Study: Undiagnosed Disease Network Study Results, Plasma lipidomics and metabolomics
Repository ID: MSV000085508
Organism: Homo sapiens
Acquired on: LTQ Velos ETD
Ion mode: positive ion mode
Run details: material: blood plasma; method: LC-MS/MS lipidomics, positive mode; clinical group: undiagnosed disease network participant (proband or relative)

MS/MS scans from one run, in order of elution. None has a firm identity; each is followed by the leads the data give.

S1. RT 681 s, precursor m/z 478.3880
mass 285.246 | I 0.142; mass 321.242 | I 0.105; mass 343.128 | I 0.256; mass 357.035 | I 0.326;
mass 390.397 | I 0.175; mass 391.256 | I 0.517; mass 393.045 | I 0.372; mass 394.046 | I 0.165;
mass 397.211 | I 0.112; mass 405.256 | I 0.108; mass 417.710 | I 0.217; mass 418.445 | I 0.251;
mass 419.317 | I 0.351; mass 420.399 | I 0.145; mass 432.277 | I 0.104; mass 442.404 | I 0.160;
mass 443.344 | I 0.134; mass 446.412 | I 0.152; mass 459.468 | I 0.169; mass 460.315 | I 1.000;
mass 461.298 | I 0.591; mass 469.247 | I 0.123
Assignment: Tentative composition C29H52NO4+. Some main peaks are unassigned, so the spectrum may be mixed.

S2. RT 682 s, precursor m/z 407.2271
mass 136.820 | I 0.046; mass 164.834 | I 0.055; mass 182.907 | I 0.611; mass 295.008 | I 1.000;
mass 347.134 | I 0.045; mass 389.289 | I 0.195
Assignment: The ion is C20H39O4S2+. This scan alone may not settle the call. Some main peaks are unassigned, so the spectrum may be mixed.

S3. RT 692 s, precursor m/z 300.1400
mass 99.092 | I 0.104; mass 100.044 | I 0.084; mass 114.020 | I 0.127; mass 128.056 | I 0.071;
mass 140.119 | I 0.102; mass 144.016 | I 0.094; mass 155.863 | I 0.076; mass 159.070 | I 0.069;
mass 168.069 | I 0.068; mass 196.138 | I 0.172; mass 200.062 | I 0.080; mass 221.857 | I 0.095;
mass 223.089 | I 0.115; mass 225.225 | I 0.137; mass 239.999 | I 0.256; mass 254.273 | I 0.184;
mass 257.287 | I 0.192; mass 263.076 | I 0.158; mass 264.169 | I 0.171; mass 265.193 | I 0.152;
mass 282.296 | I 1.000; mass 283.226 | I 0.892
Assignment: By mass alone: 99.092 C5H11N2+. No formula scored well. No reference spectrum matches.

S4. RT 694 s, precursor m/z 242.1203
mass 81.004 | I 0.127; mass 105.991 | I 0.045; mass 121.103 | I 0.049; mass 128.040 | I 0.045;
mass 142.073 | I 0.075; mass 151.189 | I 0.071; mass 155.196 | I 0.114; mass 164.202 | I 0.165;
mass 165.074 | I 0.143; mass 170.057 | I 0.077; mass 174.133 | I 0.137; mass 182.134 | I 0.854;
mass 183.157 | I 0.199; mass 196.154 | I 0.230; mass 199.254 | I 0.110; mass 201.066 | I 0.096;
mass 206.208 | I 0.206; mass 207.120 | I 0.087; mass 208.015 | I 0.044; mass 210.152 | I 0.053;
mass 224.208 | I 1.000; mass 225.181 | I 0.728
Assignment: Tentative composition C12H20NO2S+. This scan alone may not settle the call. Some main peaks are unassigned, so the spectrum may be mixed.

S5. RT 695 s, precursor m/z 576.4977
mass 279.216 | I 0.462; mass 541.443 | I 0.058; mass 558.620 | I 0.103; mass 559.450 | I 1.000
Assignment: The ion is C36H66NO4+. This scan alone may not settle the call. Some main peaks are unassigned, so the spectrum may be mixed.

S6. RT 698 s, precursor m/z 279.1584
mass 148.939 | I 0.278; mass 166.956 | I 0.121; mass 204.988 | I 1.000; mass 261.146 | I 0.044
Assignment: The ion is C16H23O4+. This scan alone may not settle the call. Some main peaks are unassigned, so the spectrum may be mixed.

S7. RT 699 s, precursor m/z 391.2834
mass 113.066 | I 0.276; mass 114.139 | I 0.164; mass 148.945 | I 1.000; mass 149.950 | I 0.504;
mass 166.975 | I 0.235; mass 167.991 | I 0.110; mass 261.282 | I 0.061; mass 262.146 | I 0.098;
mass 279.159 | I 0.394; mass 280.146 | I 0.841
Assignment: Tentative composition C24H39O4+. This scan alone may not settle the call. Some main peaks are unassigned, so the spectrum may be mixed.

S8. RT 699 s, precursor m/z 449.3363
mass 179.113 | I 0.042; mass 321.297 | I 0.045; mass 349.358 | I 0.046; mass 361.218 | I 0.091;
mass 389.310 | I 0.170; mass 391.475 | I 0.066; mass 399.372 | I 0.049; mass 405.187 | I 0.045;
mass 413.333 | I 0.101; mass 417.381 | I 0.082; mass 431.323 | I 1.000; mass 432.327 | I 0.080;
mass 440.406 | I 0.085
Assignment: Tentative composition C26H45N2O4+.

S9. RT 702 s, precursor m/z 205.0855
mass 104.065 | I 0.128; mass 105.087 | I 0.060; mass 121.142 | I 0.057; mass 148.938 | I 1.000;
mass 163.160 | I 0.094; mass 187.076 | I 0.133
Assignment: Tentative composition C12H13O3+. This scan alone may not settle the call. Some main peaks are unassigned, so the spectrum may be mixed.

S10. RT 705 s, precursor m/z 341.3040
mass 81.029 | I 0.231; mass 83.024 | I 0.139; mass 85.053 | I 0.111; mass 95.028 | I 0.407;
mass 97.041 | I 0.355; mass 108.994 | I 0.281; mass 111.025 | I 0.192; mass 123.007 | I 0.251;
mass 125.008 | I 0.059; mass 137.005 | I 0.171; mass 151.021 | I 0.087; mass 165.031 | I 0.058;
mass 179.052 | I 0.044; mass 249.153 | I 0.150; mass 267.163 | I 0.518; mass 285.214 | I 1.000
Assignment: Tentative composition C21H41O3+. This scan alone may not settle the call. Some main peaks are unassigned, so the spectrum may be mixed.

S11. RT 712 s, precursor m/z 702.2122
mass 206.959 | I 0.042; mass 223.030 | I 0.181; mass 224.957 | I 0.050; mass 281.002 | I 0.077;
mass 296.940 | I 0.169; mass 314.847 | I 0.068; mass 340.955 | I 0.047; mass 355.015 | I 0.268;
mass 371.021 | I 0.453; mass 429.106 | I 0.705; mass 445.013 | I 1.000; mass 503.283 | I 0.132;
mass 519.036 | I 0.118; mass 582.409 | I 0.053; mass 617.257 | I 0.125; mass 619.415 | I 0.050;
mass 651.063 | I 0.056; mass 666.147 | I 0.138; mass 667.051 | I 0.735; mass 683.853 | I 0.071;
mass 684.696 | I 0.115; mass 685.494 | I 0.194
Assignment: Reads as siloxane background ion. This scan alone may not settle the call.

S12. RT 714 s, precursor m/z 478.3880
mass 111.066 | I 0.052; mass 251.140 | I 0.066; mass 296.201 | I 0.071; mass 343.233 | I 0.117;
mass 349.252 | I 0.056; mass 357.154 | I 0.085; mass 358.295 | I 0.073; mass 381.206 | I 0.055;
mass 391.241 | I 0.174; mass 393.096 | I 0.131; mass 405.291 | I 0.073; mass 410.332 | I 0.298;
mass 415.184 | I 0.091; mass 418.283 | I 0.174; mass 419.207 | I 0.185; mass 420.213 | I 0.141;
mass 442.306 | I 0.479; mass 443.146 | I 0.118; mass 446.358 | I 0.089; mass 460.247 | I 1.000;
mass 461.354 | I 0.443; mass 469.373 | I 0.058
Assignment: Tentative composition C29H52NO4+. This scan alone may not settle the call. Some main peaks are unassigned, so the spectrum may be mixed.

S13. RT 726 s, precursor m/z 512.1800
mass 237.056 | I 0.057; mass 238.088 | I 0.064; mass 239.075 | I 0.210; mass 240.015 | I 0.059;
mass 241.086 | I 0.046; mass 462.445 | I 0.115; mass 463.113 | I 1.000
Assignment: Tentative formulas, best first: C20H36NO10P2+ (84% of fragment height). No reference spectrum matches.

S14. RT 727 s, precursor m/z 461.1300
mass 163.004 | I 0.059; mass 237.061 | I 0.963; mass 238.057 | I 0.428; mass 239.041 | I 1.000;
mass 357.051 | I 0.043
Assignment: Tentative formulas, best first: C23H22N2NaO7+ (81% of fragment height). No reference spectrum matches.

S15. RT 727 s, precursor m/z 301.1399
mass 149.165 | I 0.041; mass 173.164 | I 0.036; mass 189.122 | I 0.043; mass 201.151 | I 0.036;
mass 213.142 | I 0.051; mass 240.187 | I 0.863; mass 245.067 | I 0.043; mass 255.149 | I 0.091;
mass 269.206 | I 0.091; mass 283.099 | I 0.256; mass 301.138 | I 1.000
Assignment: The ion is C16H22NaO4+. This scan alone may not settle the call.
